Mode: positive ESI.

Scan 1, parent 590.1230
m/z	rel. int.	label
136.079	5
142.948	6
152.056	100	C5H6N5O+
153.057	11
156.964	11
171.026	6
174.091	5	C11H12NO+
178.943	5
211.143	7
212.139	6
213.093	5
214.090	5
223.127	5	C8H19N2O5+
227.066	5
237.124	5
239.111	6	C9H19O7+
249.065	5
252.895	5
295.094	5
326.012	6
341.119	5
372.896	5
381.033	5
520.800	5
Interpretation: [M+H]+ of C19H24N7O13P; a weak lead is Nc1nc2c(ncn2C2OC(CO)C(OP(=O)(O)OCC3OC(n4ccc(=O)[nH]c4=O)C(O)C3O)C2O)c(=O)[nH]1 or something close to it. (p = 0.50). Retention time: 13.6 min.
Candidates for C19H24N7O13P [M+H]+, with the chance of each: Nc1nc2c(ncn2C2OC(CO)C(OP(=O)(O)OCC3OC(n4ccc(=O)[nH]c4=O)C(O)C3O)C2O)c(=O)[nH]1, p=25%; N=c1nc(O)c2ncn(C3OC(COP(=O)(O)OC4C(O)C(CO)OC4n4ccc(O)nc4=O)C(O)C3O)c2[nH]1, p=18%; Nc1nc2c(ncn2C2OC(COP(=O)(O)OC3C(CO)OC(n4ccc(=O)[nH]c4=O)C3O)C(O)C2O)c(=O)[nH]1, p=11%; Nc1nc2c(ncn2C2OC(CO)C(OP(=O)(O)OC3C(CO)OC(n4ccc(=O)[nH]c4=O)C3O)C2O)c(=O)[nH]1, p=5%; Nc1nc2c(ncn2C2OC(CO)C(OP(=O)(O)OC3C(O)C(CO)OC3n3ccc(=O)[nH]c3=O)C2O)c(=O)[nH]1, p=4%; not listed, p=37%

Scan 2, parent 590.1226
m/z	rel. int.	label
97.025	3
115.039	3
135.034	4
152.055	100	C4H10NO5+
153.050	11	C3H9N2O5+
157.133	4
177.047	3
186.961	3
209.050	3
227.070	19	C14H11O3+
228.067	6
282.979	3
315.127	3
322.867	3
352.958	5
368.050	3
388.883	4
Interpretation: [M+H]+ of C19H24N7O13P; a weak lead is Nc1nc2c(ncn2C2OC(COP(=O)(O)OCC3OC(n4ccc(=O)[nH]c4=O)C(O)C3O)C(O)C2O)c(=O)[nH]1 or something close to it. Likely class: Purine nucleotides. (p = 0.51). Retention time: 14.0 min.
Candidates for C19H24N7O13P [M+H]+, with the chance of each: Nc1nc2c(ncn2C2OC(CO)C(OP(=O)(O)OCC3OC(n4ccc(=O)[nH]c4=O)C(O)C3O)C2O)c(=O)[nH]1, p=10%; N=c1nc(O)c2ncn(C3OC(COP(=O)(O)OC4C(O)C(CO)OC4n4ccc(O)nc4=O)C(O)C3O)c2[nH]1, p=6%; Nc1nc2c(ncn2C2OC(COP(=O)(O)OC3C(CO)OC(n4ccc(=O)[nH]c4=O)C3O)C(O)C2O)c(=O)[nH]1, p=5%; Nc1nc2c(ncn2C2OC(COP(=O)(O)OCC3OC(n4ccc(=O)[nH]c4=O)C(O)C3O)C(O)C2O)c(=O)[nH]1, p=4%; not listed, p=75%

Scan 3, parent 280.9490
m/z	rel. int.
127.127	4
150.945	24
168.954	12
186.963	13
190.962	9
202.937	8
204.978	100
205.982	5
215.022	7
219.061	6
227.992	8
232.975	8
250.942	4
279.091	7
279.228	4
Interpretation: Reads as inorganic or metal-containing ion. (p = 0.80). Retention time: 13.6 min.

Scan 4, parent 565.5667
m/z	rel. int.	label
123.039	4
159.111	4
176.070	6
195.993	5
199.082	6
215.145	5
229.044	4
230.103	4
237.035	5
237.113	5
254.124	4
281.291	18
282.278	100	C18H36NO+
283.256	6
283.283	17
284.296	11
299.115	4
299.303	9	C18H39N2O+
309.328	11
310.049	4
310.309	84	C20H40NO+
311.316	16
312.320	10
313.055	4
313.112	6
317.183	6
327.334	13	C20H43N2O+
429.128	4
Interpretation: [M+H]+ of C36H72N2O2; a weak lead is N-[2-(hexadecanoylamino)ethyl]octadecanamide, CCCCCCCCCCCCCCCCCC(=O)NCCNC(=O)CCCCCCCCCCCCCCC or something close to it. A better scan would help confirm this. (p = 0.69). Retention time: 10.7 min.
Candidates for C36H72N2O2 [M+H]+, with the chance of each: N-[2-(hexadecanoylamino)ethyl]octadecanamide, CCCCCCCCCCCCCCCCCC(=O)NCCNC(=O)CCCCCCCCCCCCCCC, p=69%; not listed, p=31%

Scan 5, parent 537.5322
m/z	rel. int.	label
95.087	2
132.994	2
165.163	2
167.123	2
175.003	1
176.068	2
191.049	2
210.044	3
230.048	2
231.161	2
256.250	2
274.187	2
281.293	8	C18H37N2+
282.277	100	C18H36NO+
283.280	24
284.292	2
287.115	2
299.304	21	C18H39N2O+
300.083	2
300.309	3
310.293	1
339.085	2
362.077	2
461.275	3
464.171	2
497.270	2
499.276	2
537.525	2
Interpretation: [M+H]+ of C34H68N2O2; a weak lead is N-[2-(hexadecanoylamino)ethyl]hexadecanamide, CCCCCCCCCCCCCCCC(=O)NCCNC(=O)CCCCCCCCCCCCCCC or something close to it. (p = 0.66). Retention time: 11.0 min.
Candidates for C34H68N2O2 [M+H]+, with the chance of each: N-[2-(hexadecanoylamino)ethyl]hexadecanamide, CCCCCCCCCCCCCCCC(=O)NCCNC(=O)CCCCCCCCCCCCCCC, p=66%; not listed, p=34%

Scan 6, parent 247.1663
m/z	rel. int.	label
102.061	1
105.043	1
107.061	7	C6H7N2+
119.056	1
120.081	1
124.087	100	C6H10N3+
125.090	12
136.061	1
148.086	40	C8H10N3+ (loss of C4H9N3)
149.089	6
150.089	1
161.097	1
165.114	14	C8H13N4+ (loss of C4H6N2)
189.070	1
189.113	4
230.141	1
Interpretation: Best ion formula, uncertain: C12H19N6+. (p = 0.74). Retention time: 13.1 min.

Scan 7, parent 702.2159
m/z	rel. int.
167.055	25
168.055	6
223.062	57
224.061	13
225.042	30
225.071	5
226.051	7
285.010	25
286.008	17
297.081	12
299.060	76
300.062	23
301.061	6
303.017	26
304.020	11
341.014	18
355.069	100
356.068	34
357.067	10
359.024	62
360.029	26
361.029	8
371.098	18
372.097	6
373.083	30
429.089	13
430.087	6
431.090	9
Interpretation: Reads as siloxane background ion. (p = 0.95). Retention time: 10.6 min.

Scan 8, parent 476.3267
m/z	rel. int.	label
147.075	4
176.067	4
178.138	4
229.147	4
235.049	44
236.058	9
258.982	4
267.116	5
269.140	4
276.086	4
291.112	80	C16H20O3P+
292.116	6
294.166	4
301.111	6
347.175	100	C20H28O3P+
348.182	26	C20H29O3P+•
394.106	4
396.205	4
403.238	19	C24H36O3P+ (loss of C4H11N)
404.244	11	C24H37O3P+•
432.202	8
434.207	7
459.293	7
Interpretation: [M+NH4]+ of C28H43O3P; best candidate, uncertain: bis(2,4-ditert-butylphenyl) hydrogen phosphite, CC(C)(C)c1ccc(OP(O)Oc2ccc(C(C)(C)C)cc2C(C)(C)C)c(C(C)(C)C)c1. (p = 0.57). Retention time: 10.7 min.
Candidates for C28H43O3P [M+NH4]+, with the chance of each: bis(2,4-ditert-butylphenyl) hydrogen phosphite, CC(C)(C)c1ccc(OP(O)Oc2ccc(C(C)(C)C)cc2C(C)(C)C)c(C(C)(C)C)c1, p=57%; not listed, p=43%

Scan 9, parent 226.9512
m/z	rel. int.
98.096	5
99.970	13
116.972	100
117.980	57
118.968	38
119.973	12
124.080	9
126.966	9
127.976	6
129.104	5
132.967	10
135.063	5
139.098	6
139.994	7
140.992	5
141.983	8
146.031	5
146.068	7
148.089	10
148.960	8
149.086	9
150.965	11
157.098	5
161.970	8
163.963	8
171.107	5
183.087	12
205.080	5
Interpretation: Reads as inorganic or metal-containing ion. A better scan would help confirm this. (p = 0.78). Retention time: 13.1 min.

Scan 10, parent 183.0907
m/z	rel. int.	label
107.085	8
115.055	21	C9H7+ (loss of C3H4N2)
128.062	5	C10H8+•
183.090	100	C12H11N2+ precursor
Interpretation: [M+H]+ of C12H10N2; a weak lead is Harman, Cc1nccc2c1[nH]c1ccccc12 or something close to it. (p = 0.52). Retention time: 10.8 min.
Candidates for C12H10N2 [M+H]+, with the chance of each: Harman, Cc1nccc2c1[nH]c1ccccc12, p=41%; 1H-pyrido[2,1-b]quinazoline, C1=CCC2=CN3C=CC=CC3=NC2=C1, p=5%; Marinoquinoline A, Cc1nc2ccccc2c2cc[nH]c12, p=3%; not listed, p=51%

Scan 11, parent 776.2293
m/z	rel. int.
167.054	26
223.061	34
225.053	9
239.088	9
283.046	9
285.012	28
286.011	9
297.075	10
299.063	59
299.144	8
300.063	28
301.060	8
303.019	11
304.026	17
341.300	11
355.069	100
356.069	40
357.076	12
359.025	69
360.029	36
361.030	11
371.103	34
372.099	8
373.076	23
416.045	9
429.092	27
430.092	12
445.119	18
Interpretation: Reads as siloxane background ion. (p = 0.95). Retention time: 11.1 min.

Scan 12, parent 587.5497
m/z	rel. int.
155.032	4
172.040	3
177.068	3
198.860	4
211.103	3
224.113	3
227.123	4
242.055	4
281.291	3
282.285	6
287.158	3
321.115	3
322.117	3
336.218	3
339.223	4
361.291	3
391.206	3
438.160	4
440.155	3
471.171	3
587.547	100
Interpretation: Best ion formula, uncertain: C36H72N2NaO2+. This ion alone may not settle the call. Retention time: 10.5 min.

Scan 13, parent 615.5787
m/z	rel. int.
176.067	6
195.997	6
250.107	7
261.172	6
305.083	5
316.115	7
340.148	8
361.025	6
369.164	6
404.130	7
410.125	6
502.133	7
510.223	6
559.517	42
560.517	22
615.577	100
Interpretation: The ion is C38H76N2NaO2+. This ion alone may not settle the call. Retention time: 11.0 min.

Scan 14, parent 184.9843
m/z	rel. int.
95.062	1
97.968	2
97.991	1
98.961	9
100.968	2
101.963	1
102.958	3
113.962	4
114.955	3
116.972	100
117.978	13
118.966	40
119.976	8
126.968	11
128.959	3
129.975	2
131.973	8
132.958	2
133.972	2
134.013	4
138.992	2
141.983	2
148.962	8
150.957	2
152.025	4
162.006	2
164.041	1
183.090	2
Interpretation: Reads as inorganic or metal-containing ion. (p = 0.80). Retention time: 13.1 min.

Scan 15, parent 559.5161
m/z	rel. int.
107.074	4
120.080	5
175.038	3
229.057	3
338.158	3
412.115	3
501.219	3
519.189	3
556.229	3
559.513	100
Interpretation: Best ion formula, uncertain: C34H68N2NaO2+. This ion alone may not settle the call. Retention time: 10.3 min.

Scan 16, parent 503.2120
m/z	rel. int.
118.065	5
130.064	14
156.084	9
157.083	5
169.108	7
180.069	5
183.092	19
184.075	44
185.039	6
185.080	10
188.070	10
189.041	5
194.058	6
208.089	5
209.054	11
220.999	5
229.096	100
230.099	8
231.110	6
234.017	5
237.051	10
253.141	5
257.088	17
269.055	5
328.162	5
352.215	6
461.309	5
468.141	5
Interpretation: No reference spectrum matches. No formula scored well. By mass alone: 130.064 C9H8N+, 118.065 C8H8N+. Retention time: 10.2 min.

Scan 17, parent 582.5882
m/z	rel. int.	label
120.059	6
131.998	6
155.085	5
232.100	6
254.246	7	C16H32NO+
281.292	25	C18H37N2+
282.277	100	C18H36NO+
283.256	7
284.304	7	C17H38N3+
296.086	7
299.308	35
300.306	12
307.072	7
310.314	8
336.091	5
403.088	6
422.214	7
472.154	5
580.307	7
Interpretation: Best ion formula, uncertain: C36H76N3O2+. This ion alone may not settle the call. (p = 0.70). Retention time: 10.6 min.

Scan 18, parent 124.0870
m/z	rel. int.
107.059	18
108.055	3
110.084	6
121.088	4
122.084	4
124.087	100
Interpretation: Best ion formula, uncertain: C6H10N3+. Retention time: 13.0 min.

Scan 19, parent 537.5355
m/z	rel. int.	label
254.250	1
281.294	18	C18H37N2+
282.279	100	C18H36NO+
283.281	18
284.291	1
299.305	17	C18H39N2O+
300.306	3
311.294	1
Interpretation: [M+H]+ of C34H68N2O2; a weak lead is N-[2-(hexadecanoylamino)ethyl]hexadecanamide, CCCCCCCCCCCCCCCC(=O)NCCNC(=O)CCCCCCCCCCCCCCC or something close to it. Likely class: Fatty Acyls. (p = 0.68). Retention time: 10.4 min.
Candidates for C34H68N2O2 [M+H]+, with the chance of each: N-[2-(hexadecanoylamino)ethyl]hexadecanamide, CCCCCCCCCCCCCCCC(=O)NCCNC(=O)CCCCCCCCCCCCCCC, p=68%; not listed, p=32%

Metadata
Source: Staphylococcus aureus
MS platform: maXis
Preparation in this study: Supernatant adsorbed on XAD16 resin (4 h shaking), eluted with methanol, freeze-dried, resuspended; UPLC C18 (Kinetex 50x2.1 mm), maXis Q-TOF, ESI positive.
Sample: medium: BHI liquid medium; setting: anaerobic culture; material: culture supernatant XAD16 extract; treatment: monoculture; strain: JE2; method: C18 reversed phase, ESI positive, maXis Q-TOF
Data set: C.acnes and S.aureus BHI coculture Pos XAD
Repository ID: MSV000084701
